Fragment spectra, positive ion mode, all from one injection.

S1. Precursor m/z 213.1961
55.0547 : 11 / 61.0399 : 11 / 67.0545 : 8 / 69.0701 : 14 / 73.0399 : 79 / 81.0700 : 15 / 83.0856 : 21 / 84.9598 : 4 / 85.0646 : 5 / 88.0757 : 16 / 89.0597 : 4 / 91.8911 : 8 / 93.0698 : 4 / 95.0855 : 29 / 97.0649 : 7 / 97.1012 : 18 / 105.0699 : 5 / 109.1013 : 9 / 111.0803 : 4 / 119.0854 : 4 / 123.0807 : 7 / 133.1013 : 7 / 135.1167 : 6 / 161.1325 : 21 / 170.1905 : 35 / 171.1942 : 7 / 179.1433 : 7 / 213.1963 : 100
Ion C12H25N2O+, likely [M+H]+ of C12H24N2O; structure open. (p = 0.77). Retention time: 3.8 min.
Candidates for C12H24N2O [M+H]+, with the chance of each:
- C=CCCCCCCCCCNC(N)=O (in silico): 0.20
- none of these: 0.80
Assigned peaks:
- 55.0547 C4H7+ (loss of C8H18N2O)
- 67.0545 C5H7+ (loss of C7H18N2O)
- 69.0701 C5H9+ (loss of C7H16N2O)
- 73.0399 C2H5N2O+ (loss of C10H20)
- 81.0700 C6H9+ (loss of C6H16N2O)
- 83.0856 C6H11+ (loss of C6H14N2O)
- 85.0646 C5H9O+ (loss of C7H16N2)
- 88.0757 C4H10NO+ (loss of C8H15N)
- 93.0698 C7H9+ (loss of C5H16N2O)
- 95.0855 C7H11+ (loss of C5H14N2O)
- 97.0649 C6H9O+ (loss of C6H16N2)
- 97.1012 C7H13+ (loss of C5H12N2O)
- 105.0699 C8H9+ (loss of C4H16N2O)
- 109.1013 C8H13+ (loss of C4H12N2O)
- 111.0803 C7H11O+ (loss of C5H14N2)
- 135.1167 C10H15+ (loss of C2H10N2O)
- 170.1905 C11H24N+ (loss of HNCO)
- 213.1963 C12H25N2O+ (precursor)

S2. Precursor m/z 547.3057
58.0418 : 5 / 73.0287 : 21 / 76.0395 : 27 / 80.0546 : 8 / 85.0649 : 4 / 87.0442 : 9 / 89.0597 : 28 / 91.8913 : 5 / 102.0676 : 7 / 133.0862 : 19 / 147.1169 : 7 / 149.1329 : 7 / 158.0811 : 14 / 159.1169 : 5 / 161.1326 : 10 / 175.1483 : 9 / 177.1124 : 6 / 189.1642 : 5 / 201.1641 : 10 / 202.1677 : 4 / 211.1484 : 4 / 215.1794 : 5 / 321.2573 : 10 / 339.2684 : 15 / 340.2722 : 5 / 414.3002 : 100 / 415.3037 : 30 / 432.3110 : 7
Ion formula probably C26H47N2O8S+. This ion alone may not settle the call. (p = 0.64). Retention time: 4.0 min.
Assigned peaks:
- 73.0287 C3H5O2+
- 76.0395 C2H6NO2+
- 85.0649 C5H9O+
- 87.0442 C4H7O2+
- 89.0597 C4H9O2+
- 133.0862 C6H13O3+
- 147.1169 C11H15+
- 149.1329 C11H17+
- 158.0811 C7H12NO3+
- 159.1169 C12H15+
- 161.1326 C12H17+
- 175.1483 C13H19+
- 177.1124 C8H17O4+
- 189.1642 C14H21+
- 201.1641 C15H21+
- 211.1484 C16H19+
- 215.1794 C16H23+
- 339.2684 C24H35O+

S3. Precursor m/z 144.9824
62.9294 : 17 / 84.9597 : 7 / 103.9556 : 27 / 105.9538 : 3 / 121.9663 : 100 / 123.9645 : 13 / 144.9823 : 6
Reads as inorganic or metal-containing ion. (p = 0.80). Retention time: 4.1 min.

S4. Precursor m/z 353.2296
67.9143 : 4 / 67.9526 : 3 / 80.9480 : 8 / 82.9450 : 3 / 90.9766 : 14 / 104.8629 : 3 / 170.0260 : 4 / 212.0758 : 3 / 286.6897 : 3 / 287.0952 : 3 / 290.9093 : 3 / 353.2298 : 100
Ion formula probably C18H34NaO5+. This scan alone may not settle the call. Retention time: 4.1 min.

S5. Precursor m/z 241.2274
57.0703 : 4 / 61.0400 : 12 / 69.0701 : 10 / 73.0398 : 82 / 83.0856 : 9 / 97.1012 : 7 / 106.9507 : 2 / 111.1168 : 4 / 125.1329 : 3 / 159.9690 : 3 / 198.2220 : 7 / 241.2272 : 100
Ion C14H29N2O+, likely [M+H]+ of C14H28N2O; structure open. (p = 0.89). Retention time: 4.2 min.
Candidates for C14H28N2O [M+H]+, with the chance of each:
- 4-undecylimidazolidin-2-one, CCCCCCCCCCCC1CNC(=O)N1: 0.08
- 5,5-dipentyl-1,3-diazinan-2-one, CCCCCC1(CCCCC)CNC(=O)NC1: 0.07
- 4,5,6-tri(propan-2-yl)-1,3-diazepan-2-one, CC(C)C1CNC(=O)NC(C(C)C)C1C(C)C: 0.04
- CCCCCC1(CCCCC)CCNC(=O)N1 (in silico): 0.03
- none of these: 0.78
Assigned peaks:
- 57.0703 C4H9+ (loss of C10H20N2O)
- 69.0701 C5H9+ (loss of C9H20N2O)
- 73.0398 C2H5N2O+ (loss of C12H24)
- 83.0856 C6H11+ (loss of C8H18N2O)
- 97.1012 C7H13+ (loss of C7H16N2O)
- 111.1168 C8H15+ (loss of C6H14N2O)
- 198.2220 C13H28N+ (loss of HNCO)
- 241.2272 C14H29N2O+ (precursor)

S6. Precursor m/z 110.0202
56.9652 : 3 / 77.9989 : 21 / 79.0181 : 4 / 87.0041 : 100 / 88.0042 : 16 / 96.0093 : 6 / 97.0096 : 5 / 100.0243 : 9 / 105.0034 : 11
Likely magnesium adduct ion: MgC2H4N3O+. (p = 0.91). Retention time: 4.2 min.

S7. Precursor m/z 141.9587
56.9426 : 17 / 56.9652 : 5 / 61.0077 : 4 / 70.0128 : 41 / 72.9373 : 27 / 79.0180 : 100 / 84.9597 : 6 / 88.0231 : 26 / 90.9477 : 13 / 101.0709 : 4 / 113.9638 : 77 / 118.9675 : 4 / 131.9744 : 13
Reads as inorganic or metal-containing ion. (p = 0.80). Retention time: 4.2 min.

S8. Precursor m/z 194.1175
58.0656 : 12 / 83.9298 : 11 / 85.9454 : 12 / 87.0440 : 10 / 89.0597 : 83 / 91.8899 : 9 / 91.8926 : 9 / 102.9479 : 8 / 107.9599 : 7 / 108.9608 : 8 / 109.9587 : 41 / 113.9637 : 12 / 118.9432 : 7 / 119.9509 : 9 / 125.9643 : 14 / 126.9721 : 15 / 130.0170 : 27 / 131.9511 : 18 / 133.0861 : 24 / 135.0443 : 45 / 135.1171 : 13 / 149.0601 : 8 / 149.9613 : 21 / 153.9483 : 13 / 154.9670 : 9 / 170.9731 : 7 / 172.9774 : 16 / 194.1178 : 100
Ion formula probably C11H16NO2+. Retention time: 4.2 min.

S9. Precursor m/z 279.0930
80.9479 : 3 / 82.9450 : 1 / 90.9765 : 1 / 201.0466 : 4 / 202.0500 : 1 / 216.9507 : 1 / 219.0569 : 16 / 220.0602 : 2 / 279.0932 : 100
Ion formula probably C18H16OP+. Retention time: 4.2 min.

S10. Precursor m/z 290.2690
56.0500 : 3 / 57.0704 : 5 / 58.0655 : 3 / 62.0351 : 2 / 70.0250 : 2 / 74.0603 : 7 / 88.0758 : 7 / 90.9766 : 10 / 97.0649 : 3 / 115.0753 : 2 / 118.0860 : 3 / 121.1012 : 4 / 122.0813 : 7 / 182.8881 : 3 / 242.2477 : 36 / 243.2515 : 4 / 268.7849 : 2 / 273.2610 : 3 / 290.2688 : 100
Ion C16H36NO3+, likely [M+H]+ of C16H35NO3; structure open. (p = 0.87). Retention time: 4.3 min.
Candidates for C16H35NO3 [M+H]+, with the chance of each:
- N,N-bis(2-hydroxyethyl)dodecan-1-amine oxide, CCCCCCCCCCCC[N+]([O-])(CCO)CCO: 0.49
- none of these: 0.51
Assigned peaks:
- 56.0500 C3H6N+
- 57.0704 C4H9+
- 58.0655 C3H8N+
- 74.0603 C3H8NO+
- 88.0758 C4H10NO+
- 97.0649 C6H9O+ (loss of C10H27NO2)
- 115.0753 C6H11O2+ (loss of C10H25NO)
- 118.0860 C5H12NO2+ (loss of C11H24O)
- 121.1012 C9H13+ (loss of C7H23NO3)
- 122.0813 C4H12NO3+ (loss of C12H24)
- 242.2477 C15H32NO+ (loss of CH4O2)
- 290.2688 C16H36NO3+ (precursor)

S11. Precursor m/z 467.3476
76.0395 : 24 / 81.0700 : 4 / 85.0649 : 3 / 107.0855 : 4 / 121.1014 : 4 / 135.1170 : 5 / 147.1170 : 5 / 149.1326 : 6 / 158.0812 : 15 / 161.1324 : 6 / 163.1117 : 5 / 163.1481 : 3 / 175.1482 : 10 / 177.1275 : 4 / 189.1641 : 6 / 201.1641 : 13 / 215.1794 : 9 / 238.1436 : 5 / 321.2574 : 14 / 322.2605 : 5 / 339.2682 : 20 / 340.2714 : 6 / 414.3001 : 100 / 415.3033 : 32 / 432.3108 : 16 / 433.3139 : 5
Likely Glycoursodeoxycholic acid, CC(CCC(=O)NCC(=O)O)C1CCC2C3C(O)CC4CC(O)CCC4(C)C3CCC12C or a close isomer (C26H43NO5, [M+NH4]+). (p = 0.84). Retention time: 4.4 min.
Assigned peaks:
- 76.0395 C2H6NO2+
- 135.1170 C10H15+
- 147.1170 C11H15+
- 149.1326 C11H17+
- 158.0812 C7H12NO3+
- 161.1324 C12H17+
- 163.1117 C11H15O+
- 175.1482 C13H19+
- 189.1641 C14H21+
- 201.1641 C15H21+
- 215.1794 C16H23+
- 238.1436 C13H20NO3+
- 321.2574 C24H33+ (loss of C2H14N2O5)
- 339.2682 C24H35O+ (loss of C2H12N2O4)
- 414.3001 C26H40NO3+ (loss of 2 H2O + NH3)
- 432.3108 C26H42NO4+ (loss of H2O + NH3)

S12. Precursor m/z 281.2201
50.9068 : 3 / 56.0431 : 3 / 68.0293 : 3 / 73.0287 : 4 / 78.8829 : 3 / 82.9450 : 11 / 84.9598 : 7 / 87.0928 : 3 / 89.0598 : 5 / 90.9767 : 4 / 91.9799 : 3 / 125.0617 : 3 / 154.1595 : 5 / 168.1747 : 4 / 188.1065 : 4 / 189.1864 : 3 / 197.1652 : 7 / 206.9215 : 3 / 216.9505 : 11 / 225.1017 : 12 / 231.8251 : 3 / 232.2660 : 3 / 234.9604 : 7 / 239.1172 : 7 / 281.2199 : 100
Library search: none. No formula scored well. Small ions: 168.1747 C11H22N+, 154.1595 C10H20N+, 89.0598 C4H9O2+, 73.0287 C3H5O2+. Retention time: 4.4 min.

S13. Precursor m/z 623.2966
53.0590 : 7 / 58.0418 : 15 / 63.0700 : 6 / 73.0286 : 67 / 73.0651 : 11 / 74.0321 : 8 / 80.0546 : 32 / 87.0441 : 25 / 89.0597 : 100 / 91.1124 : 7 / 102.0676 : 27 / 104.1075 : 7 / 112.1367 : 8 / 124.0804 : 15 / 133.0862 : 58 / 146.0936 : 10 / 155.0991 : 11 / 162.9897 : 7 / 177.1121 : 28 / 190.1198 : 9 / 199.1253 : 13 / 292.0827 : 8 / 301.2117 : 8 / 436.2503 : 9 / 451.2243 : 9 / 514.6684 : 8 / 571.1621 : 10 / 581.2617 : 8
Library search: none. No formula scored well. Small ions: 133.0862 C6H13O3+, 104.1075 C5H14NO+, 89.0597 C4H9O2+, 87.0441 C4H7O2+, 73.0651 C4H9O+, 73.0286 C3H5O2+. Retention time: 4.4 min.

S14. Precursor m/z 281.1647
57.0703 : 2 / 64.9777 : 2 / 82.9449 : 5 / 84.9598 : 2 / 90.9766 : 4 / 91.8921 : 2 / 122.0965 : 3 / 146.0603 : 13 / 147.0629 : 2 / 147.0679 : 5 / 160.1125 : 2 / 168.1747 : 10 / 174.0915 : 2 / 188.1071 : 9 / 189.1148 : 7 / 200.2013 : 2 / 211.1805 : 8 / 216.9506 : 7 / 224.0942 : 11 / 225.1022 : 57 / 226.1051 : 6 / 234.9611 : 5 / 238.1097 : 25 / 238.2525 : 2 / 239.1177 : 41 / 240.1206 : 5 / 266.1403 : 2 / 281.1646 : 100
Ion formula probably C18H21N2O+. (p = 0.73). Retention time: 4.5 min.
Assigned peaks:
- 122.0965 C8H12N+ (loss of C10H9NO)
- 146.0603 C9H8NO+ (loss of C9H13N)
- 174.0915 C11H12NO+ (loss of C7H9N)
- 188.1071 C12H14NO+ (loss of C6H7N)
- 189.1148 C12H15NO+•
- 224.0942 C14H12N2O+•
- 225.1022 C14H13N2O+ (loss of C4H8)
- 238.1097 C15H14N2O+•
- 239.1177 C15H15N2O+ (loss of C3H6)
- 281.1646 C18H21N2O+ (precursor)

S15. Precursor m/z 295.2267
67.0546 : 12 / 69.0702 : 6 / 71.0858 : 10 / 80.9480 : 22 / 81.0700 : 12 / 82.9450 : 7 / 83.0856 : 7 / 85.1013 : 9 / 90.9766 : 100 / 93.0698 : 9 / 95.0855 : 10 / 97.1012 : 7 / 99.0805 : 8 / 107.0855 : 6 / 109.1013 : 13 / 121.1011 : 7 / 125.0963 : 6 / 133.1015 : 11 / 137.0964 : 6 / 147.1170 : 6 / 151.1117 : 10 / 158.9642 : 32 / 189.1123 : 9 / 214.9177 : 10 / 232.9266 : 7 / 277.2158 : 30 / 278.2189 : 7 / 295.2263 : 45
Ion C18H31O3+, likely [M+H]+ of C18H30O3; structure open. Much of the strong signal is not assigned to this ion. Retention time: 4.5 min.

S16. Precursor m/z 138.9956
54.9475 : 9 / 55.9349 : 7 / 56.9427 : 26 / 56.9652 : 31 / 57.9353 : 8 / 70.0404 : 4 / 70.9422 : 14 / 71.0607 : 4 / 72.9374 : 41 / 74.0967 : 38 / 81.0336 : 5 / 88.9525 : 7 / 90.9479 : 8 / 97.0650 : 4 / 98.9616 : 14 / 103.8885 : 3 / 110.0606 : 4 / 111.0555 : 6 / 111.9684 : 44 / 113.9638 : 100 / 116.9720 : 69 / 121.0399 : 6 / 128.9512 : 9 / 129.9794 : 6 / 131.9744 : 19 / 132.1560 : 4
Reads as inorganic or metal-containing ion. (p = 0.80). Retention time: 4.5 min.

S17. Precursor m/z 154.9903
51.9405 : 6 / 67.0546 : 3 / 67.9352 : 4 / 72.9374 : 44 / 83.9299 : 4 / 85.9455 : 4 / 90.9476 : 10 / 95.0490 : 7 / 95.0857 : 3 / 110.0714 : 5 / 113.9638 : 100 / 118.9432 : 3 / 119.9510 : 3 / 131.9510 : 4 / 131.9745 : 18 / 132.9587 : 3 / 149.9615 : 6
Reads as inorganic or metal-containing ion. (p = 0.80). Retention time: 4.5 min.

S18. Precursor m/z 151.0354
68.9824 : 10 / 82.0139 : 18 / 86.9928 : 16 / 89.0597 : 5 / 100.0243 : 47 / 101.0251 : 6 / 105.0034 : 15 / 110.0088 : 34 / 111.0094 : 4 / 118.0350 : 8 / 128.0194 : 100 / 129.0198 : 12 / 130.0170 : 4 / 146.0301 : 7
Likely magnesium adduct ion: MgC5H7N2O2+. (p = 0.79). Retention time: 4.5 min.

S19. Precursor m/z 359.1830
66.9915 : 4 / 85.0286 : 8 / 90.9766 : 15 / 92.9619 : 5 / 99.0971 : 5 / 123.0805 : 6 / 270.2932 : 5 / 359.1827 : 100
Ion formula probably C19H28NaO5+. This scan alone may not settle the call. Retention time: 4.6 min.

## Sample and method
Species: Homo sapiens
Acquired on: Q Exactive
Study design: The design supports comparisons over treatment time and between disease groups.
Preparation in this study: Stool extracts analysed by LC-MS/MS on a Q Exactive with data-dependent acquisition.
Time: week 3
Material: feces
Clinical group: ulcerative colitis
Data set: Untargeted Metabolomics Samples UCSD
